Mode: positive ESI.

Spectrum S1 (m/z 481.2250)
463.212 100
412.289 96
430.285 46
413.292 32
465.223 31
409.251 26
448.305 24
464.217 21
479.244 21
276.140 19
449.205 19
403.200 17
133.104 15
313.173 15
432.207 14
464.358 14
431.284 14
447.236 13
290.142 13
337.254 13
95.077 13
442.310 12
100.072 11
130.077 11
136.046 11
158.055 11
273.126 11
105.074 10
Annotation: Precursor loses H2O to 463.212, H2S to 447.236. No confident formula. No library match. Observed at 14.5 min.

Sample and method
Organism: Bacteria (unidentified marine isolate)
Acquired on: micrOTOF-Q II
Material: bacterial culture extract
Extract: ethyl acetate
Medium: A1 liquid medium
Insecticidal activity class: C
Method: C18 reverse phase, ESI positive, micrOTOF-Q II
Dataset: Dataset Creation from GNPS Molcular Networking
Tags: Marine, Bacteria
MassIVE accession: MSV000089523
